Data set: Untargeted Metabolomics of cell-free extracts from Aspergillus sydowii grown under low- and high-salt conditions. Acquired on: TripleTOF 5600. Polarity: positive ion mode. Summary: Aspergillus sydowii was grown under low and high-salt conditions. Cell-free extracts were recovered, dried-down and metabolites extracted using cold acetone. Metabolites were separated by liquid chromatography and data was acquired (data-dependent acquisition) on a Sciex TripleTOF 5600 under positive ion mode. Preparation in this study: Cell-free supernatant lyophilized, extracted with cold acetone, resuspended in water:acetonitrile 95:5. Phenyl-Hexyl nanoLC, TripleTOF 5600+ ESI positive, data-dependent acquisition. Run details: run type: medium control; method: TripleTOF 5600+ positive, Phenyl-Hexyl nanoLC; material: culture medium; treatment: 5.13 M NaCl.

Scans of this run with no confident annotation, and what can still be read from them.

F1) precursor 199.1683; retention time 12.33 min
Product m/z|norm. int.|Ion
69.070|348|C5H9+
71.048|50|C4H7O+
83.088|136|
111.043|95|
111.116|999|C8H15+ (C4H8O2 lost)
139.071|141|
141.039|71|
143.101|48|
157.063|100|
167.051|194|
181.082|282|
199.169|773|C12H23O2+ (precursor)
ID: Ion C12H23O2+, likely [M+H]+ of C12H22O2; structure open. A better scan would help confirm this. Estimated probability 0.85.
Ranked candidates: 0.04 1-Octen-3-yl butyrate, C=CC(CCCCC)OC(=O)CCC as [M+H]+; 0.03 CC(C)C(=O)OCC(C)(C)C(O)C(C)C as [M+H-H2O]+; 0.03 6-methylhept-5-en-2-yl 2-methylpropanoate, CC(C)=CCCC(C)OC(=O)C(C)C as [M+H]+; 0.90 not listed

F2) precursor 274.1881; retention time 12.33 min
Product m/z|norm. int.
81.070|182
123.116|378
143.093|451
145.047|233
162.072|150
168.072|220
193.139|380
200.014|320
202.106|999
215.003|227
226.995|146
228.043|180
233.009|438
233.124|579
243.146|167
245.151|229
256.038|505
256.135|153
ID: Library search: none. No confident formula. Losses from the precursor: CH5N to 243.146. Small ions: 81.070 C6H9+.

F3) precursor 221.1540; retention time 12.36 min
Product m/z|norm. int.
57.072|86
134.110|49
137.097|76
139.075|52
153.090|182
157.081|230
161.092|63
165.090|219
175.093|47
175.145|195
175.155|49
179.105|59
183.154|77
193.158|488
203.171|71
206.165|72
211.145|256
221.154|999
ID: The ion is C14H21O2+. A better scan would help confirm this.

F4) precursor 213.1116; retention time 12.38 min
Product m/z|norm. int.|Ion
86.099|12|
139.069|27|
139.076|54|C8H11O2+ (C3H6O2 lost)
167.032|55|
167.069|999|C9H11O3+ (C2H6O lost)
183.143|17|
183.157|24|
184.144|10|
185.148|21|
185.155|17|
195.023|14|
195.045|11|
195.098|375|
211.140|66|
213.108|117|
ID: Tentative composition C11H17O4+. A better scan would help confirm this. Estimated probability 0.85.
Ranked candidates for C11H16O4 [M+H]+: 0.05 CCOC(=O)C1=C(C)OC(CC(C)=O)C1; 0.04 4-(3-hydroxypropyl)-2,5-dimethoxyphenol, COc1cc(CCCO)c(OC)cc1O; 0.03 4-(3-hydroxypropyl)-2,3-dimethoxyphenol, COc1c(O)ccc(CCCO)c1OC; 0.03 2-(ethoxymethoxy)-1,3-dimethoxybenzene, CCOCOc1c(OC)cccc1OC; 0.85 not listed

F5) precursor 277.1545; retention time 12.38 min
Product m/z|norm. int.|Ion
86.097|52|C5H12N+
107.052|20|
123.117|33|C9H15+
136.074|212|
143.093|29|
154.086|15|C8H12NO2+
171.112|33|C8H15N2O2+
171.126|16|
202.104|87|
202.114|47|
204.137|81|C13H18NO+ (C2H3NO2 lost)
232.129|30|
243.147|33|
245.152|45|
249.158|271|C14H21N2O2+ (CO lost)
265.169|15|
268.173|20|
277.154|999|C15H21N2O3+ (precursor)
ID: [M+H]+ of C15H20N2O3; a weak lead is Cyclo(Tyr-Leu), CC(C)CC1NC(=O)C(Cc2ccc(O)cc2)NC1=O or something close to it. Likely class: Carboxylic acids and derivatives. Estimated probability 0.57.
Ranked candidates for C15H20N2O3 [M+H]+: 0.19 Cyclo(Tyr-Leu), CC(C)CC1NC(=O)C(Cc2ccc(O)cc2)NC1=O; 0.14 CCC(C)C1NC(=O)C(Cc2ccc(O)cc2)NC1=O; 0.67 not listed

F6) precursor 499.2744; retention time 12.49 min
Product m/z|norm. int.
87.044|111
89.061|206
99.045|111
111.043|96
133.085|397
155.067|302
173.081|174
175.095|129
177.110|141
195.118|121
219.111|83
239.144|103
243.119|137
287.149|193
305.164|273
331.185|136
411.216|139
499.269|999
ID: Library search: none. No confident formula. Small ions: 89.061 C4H9O2+, 87.044 C4H7O2+. Commonly read as 89.061 (polyethylene glycol unit), though other structures fit.

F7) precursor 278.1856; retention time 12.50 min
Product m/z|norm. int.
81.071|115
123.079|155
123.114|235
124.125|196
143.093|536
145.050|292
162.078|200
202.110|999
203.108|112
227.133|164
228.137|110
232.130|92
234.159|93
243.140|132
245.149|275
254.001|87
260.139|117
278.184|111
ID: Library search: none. Ranked ion formulas (unconfirmed): C15H24N3O2+ (score 0.19, explains 51%). Small ions: 81.071 C6H9+.

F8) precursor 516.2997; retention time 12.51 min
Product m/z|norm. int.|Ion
89.061|55|C4H9O2+
133.086|110|C6H13O3+
155.068|100|
173.084|28|
177.111|57|C8H17O4+
195.125|60|
199.102|30|
217.107|30|
219.122|32|
239.139|29|
243.127|48|
287.148|54|
305.157|48|
349.178|52|
367.206|36|
455.252|87|C20H39O11+ (C2H7NO lost)
499.274|999|C22H43O12+ (NH3 lost)
516.296|51|C22H46NO12+ (precursor)
ID: [M+NH4]+ of C22H42O12; best candidate, uncertain: OCCOCCOCCOCCOC1COC2C(OCCOCCOCCOCCO)COC12. Estimated probability 0.56.
Ranked candidates for C22H42O12 [M+NH4]+: 0.56 OCCOCCOCCOCCOC1COC2C(OCCOCCOCCOCCO)COC12; 0.07 O=C(CCCCC(=O)OCCOCCOCCOCCO)OCCOCCOCCOCCO; 0.37 not listed

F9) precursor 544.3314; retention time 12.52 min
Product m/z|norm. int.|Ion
99.044|54|C5H7O2+
133.087|93|C6H13O3+
155.072|46|
173.080|71|C8H13O4+
195.128|82|
217.109|32|
239.155|34|
257.138|62|C13H21O5+
287.145|117|C21H19O+
305.160|122|
349.181|58|
411.230|59|
455.254|35|
481.262|32|
498.241|65|
499.271|999|C22H43O12+ (C2H7N lost)
499.330|41|
544.329|483|C24H50NO12+ (precursor)
ID: Tentative composition C24H50NO12+. Another ion of the same compound would help confirm this. Estimated probability 0.54.

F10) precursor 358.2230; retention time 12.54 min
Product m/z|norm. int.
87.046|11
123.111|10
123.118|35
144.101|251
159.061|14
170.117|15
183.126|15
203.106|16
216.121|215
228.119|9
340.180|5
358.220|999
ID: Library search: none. Ranked ion formulas (unconfirmed): C18H32NO6+ (score 0.42, explains 69%). Small ions: 123.118 C9H15+.

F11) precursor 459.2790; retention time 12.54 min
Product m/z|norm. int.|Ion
89.060|735|C4H9O2+
131.062|44|
133.086|999|C6H13O3+
177.112|783|C8H17O4+
202.111|82|
216.124|171|
221.136|201|C10H21O5+
281.054|65|
415.245|158|
459.286|83|
ID: [M+H]+ of C20H42O11, probably decaethylene glycol, OCCOCCOCCOCCOCCOCCOCCOCCOCCOCCO. Likely class: Organooxygen compounds. Estimated probability 0.87.
Ranked candidates for C20H42O11 [M+H]+: 0.87 decaethylene glycol, OCCOCCOCCOCCOCCOCCOCCOCCOCCOCCO; 0.13 not listed

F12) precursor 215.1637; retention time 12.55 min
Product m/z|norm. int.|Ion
57.072|48|
83.087|77|
109.101|135|C8H13+
127.007|71|
127.022|48|
127.074|48|C7H11O2+ (C5H12O lost)
127.110|999|C8H15O+ (C4H8O2 lost)
129.000|126|
139.113|93|C9H15O+ (C3H8O2 lost)
157.017|119|
157.034|476|
162.039|40|
169.054|124|
175.046|63|
179.103|42|
179.143|42|C12H19O+ (2 H2O lost)
197.151|44|
215.162|181|C12H23O3+ (precursor)
ID: Ion C12H23O3+, likely [M+H]+ of C12H22O3; structure open. Estimated probability 0.71.
Ranked candidates for C12H22O3 [M+H]+: 0.21 1-(4,5-dimethyloxolan-2-yl)ethyl 2-methylpropanoate, CC(C)C(=O)OC(C)C1CC(C)C(C)O1; 0.05 (3-methyloxiran-2-yl)methyl octanoate, CCCCCCCC(=O)OCC1OC1C; 0.05 3-oxobutan-2-yl 5,5-dimethylhexanoate, CC(=O)C(C)OC(=O)CCCC(C)(C)C; 0.69 not listed

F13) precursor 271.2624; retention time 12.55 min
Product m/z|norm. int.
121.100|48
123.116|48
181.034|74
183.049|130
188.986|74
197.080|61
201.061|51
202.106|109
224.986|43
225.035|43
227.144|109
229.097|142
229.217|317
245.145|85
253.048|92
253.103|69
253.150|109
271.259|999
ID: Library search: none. No confident formula. Losses from the precursor: C3H6 to 229.217.

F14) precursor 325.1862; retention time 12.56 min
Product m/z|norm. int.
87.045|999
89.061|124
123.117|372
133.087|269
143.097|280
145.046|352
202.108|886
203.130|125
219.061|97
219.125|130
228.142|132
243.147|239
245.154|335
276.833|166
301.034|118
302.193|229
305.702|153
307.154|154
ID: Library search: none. No confident formula. Small ions: 89.061 C4H9O2+, 87.045 C4H7O2+.

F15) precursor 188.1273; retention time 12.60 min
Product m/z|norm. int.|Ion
71.051|67|
72.082|576|C4H10N+
97.968|217|
97.975|40|
118.086|976|C5H12NO2+ (C4H6O lost)
128.948|45|
129.953|114|
140.963|24|
141.960|345|
142.123|987|C8H16NO+ (CH2O2 lost)
142.955|72|
142.965|143|
146.965|48|
146.970|121|
153.138|173|
160.085|126|
170.115|573|
188.126|999|C9H18NO3+ (precursor)
ID: Ion C9H18NO3+, likely [M+H]+ of C9H17NO3; structure open. Likely class: Carboxylic acids and derivatives. A better scan would help confirm this. Estimated probability 0.92.
